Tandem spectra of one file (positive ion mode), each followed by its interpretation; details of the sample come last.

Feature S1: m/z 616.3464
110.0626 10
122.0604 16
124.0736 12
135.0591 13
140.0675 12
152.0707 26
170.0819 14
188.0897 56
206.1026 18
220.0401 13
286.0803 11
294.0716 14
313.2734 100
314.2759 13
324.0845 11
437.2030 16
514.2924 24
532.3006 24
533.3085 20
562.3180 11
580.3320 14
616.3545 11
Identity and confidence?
Best ion formula, uncertain: C27H55NO12P+. Observed at 6.5 min.
Peak formulas, by exact mass: 533.3085 = C23H50O11P+ loss of C4H5NO; 532.3006 = C26H47NO8P+ loss of CH8O4; 514.2924 = C26H45NO7P+; 313.2734 = C19H37O3+; 294.0716 = C10H17NO7P+; 206.1026 = C8H16NO5+; 170.0819 = C8H12NO3+; 152.0707 = C8H10NO2+; 122.0604 = C7H8NO+
Chance of each structure for C27H54NO12P [M+H]+: CCCCCCCCCCCCCCCC(=O)OCC(O)COP(=O)(O)OCCNCC1(O)OCC(O)C(O)C1O (15%); CCCCCCCCCCCCCCCC(=O)OC(CO)COP(=O)(O)OCCNCC1(O)OCC(O)C(O)C1O (12%); not listed (73%)

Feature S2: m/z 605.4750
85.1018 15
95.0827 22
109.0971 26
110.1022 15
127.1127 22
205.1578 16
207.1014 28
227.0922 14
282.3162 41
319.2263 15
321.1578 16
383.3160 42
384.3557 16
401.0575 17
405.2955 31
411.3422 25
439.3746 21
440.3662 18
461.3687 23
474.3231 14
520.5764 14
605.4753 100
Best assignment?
Best ion formula, uncertain: C35H66NaO6+. Observed at 12.0 min.

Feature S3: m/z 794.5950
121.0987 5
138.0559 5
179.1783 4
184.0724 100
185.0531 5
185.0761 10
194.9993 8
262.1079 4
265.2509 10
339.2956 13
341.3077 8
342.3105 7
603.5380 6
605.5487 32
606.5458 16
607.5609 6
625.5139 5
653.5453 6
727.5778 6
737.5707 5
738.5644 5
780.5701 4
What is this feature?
Best ion formula, uncertain: C42H85NO10P+. A better scan would help confirm this. Observed at 9.4 min.
Peak formulas, by exact mass: 780.5701 = C41H83NO10P+ loss of CH2; 738.5644 = C39H81NO9P+ loss of C3H4O; 737.5707 = C40H82O9P+ loss of C2H3NO; 653.5453 = C36H78O7P+; 625.5139 = C34H74O7P+; 606.5458 = C38H72NO4+; 605.5487 = C39H73O4+; 265.2509 = C18H33O+; 262.1079 = C14H16NO4+; 184.0724 = C5H15NO4P+; 179.1783 = C13H23+

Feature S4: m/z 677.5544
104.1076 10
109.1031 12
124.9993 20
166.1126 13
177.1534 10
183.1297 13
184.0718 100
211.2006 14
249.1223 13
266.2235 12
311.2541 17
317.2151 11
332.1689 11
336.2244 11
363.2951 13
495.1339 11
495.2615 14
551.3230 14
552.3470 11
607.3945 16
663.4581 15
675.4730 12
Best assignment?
Best ion formula, uncertain: C37H78N2O6P+. Observed at 8.7 min.

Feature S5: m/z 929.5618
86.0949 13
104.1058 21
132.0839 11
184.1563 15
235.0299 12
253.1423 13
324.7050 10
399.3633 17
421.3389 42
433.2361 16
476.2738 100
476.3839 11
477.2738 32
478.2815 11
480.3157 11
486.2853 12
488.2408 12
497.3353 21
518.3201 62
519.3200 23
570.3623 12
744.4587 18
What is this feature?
Best ion formula, uncertain: C42H88N2NaO14P2+. This ion alone may not settle the call. Observed at 6.7 min.
Peak formulas, by exact mass: 518.3201 = C24H50NNaO7P+; 421.3389 = C23H46N2NaO3+; 399.3633 = C28H47O+

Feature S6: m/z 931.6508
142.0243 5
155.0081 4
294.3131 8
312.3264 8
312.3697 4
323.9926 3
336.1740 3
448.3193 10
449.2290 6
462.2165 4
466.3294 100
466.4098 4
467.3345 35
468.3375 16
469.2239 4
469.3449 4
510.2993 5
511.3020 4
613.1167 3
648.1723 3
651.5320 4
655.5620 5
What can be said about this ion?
Best ion formula, uncertain: C46H97N2O12P2+. Observed at 7.6 min.
Peak formulas, by exact mass: 312.3264 = C20H42NO+

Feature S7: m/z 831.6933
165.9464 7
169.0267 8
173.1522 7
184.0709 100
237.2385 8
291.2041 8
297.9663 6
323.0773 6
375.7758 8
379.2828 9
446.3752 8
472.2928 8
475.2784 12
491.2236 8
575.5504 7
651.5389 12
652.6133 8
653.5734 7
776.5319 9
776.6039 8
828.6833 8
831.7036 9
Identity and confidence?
Best ion formula, uncertain: C47H96N2O7P+. Observed at 8.7 min.

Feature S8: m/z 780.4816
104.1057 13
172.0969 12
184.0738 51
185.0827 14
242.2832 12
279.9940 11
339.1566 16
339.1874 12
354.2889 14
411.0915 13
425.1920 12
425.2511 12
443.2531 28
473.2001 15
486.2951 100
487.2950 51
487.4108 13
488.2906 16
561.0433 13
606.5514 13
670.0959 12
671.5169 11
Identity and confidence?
Best ion formula, uncertain: C42H71NO10P+. Observed at 7.1 min.
Peak formulas, by exact mass: 488.2906 = C28H43NO4P+; 487.2950 = C29H44O4P+; 443.2531 = C23H40O6P+; 425.2511 = C23H37O7+; 425.1920 = C18H34O9P+; 242.2832 = C16H36N+; 185.0827 = C12H11NO+•; 184.0738 = C5H15NO4P+; 172.0969 = C8H14NO3+

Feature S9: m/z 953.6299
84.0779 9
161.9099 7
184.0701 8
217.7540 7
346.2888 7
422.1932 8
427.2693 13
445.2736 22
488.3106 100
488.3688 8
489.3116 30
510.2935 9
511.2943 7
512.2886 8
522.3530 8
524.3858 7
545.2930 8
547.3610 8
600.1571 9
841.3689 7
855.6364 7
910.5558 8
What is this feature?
Best ion formula, uncertain: C46H96N2NaO12P2+. This ion alone may not settle the call. Observed at 7.6 min.

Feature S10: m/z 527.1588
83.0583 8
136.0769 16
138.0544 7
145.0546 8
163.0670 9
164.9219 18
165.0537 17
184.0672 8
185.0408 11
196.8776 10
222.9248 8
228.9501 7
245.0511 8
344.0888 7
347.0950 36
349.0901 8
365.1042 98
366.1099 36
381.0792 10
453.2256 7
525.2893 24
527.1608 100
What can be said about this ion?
Likely formula C18H32O16 ([M+Na]+, ion C18H32NaO16+). Likely class: Organooxygen compounds. Observed at 0.4 min.
Peak formulas, by exact mass: 527.1608 = C18H32NaO16+ (precursor); 365.1042 = C12H22NaO11+; 347.0950 = C12H20NaO10+; 245.0511 = C6H13O10+; 185.0408 = C6H10NaO5+; 165.0537 = C9H9O3+

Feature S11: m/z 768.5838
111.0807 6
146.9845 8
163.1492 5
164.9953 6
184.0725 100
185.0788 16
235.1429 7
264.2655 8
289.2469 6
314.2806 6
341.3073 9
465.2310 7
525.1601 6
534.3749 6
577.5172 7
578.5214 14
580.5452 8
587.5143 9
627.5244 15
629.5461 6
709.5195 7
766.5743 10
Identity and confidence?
Likely the lipid PC O-36:4 (C44H82NO7P, [M+H]+). Observed at 8.8 min.
Peak formulas, by exact mass: 709.5195 = C41H74O7P+ loss of C3H9N; 629.5461 = C41H73O4+; 580.5452 = C40H70NO+; 577.5172 = C37H69O4+; 184.0725 = C5H15NO4P+; 164.9953 = C4H6O5P+; 146.9845 = C4H4O4P+; 111.0807 = C7H11O+

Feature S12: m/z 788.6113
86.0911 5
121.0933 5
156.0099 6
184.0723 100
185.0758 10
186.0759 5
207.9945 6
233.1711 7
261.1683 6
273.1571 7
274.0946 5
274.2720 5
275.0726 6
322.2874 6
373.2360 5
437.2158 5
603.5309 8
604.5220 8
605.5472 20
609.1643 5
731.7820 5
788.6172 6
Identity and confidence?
Likely formula C44H86NO8P ([M+H]+, ion C44H87NO8P+). Likely class: Glycerophospholipids. Observed at 7.8 min.
Peak formulas, by exact mass: 788.6172 = C44H87NO8P+ (precursor); 605.5472 = C39H73O4+; 603.5309 = C39H71O4+; 274.2720 = C16H36NO2+; 261.1683 = C13H25O5+; 184.0723 = C5H15NO4P+

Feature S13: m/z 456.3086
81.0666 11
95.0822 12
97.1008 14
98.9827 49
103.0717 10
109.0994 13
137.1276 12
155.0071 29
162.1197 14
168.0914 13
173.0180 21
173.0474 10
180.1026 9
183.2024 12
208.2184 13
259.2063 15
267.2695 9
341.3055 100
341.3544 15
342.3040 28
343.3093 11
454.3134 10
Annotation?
Best ion formula, uncertain: C21H47NO7P+. Observed at 8.1 min.

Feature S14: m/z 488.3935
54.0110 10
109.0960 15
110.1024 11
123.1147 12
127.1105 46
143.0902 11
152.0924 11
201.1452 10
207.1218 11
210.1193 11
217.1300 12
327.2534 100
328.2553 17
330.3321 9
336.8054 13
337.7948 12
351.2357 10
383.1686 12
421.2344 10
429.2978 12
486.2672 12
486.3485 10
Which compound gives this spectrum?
Best ion formula, uncertain: C27H54NO6+. Observed at 10.4 min.

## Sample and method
Sample origin: Homo sapiens
Acquired on: maXis
Study design: Sputum samples were collected from a single non-cystic fibrosis patient at several time points. The design is a longitudinal series with three injections per time point, plus blanks.
Sample: clinical group: non-cystic fibrosis; method: maXis; material: sputum; time: day -80
Project: Rapid Response non-CF1
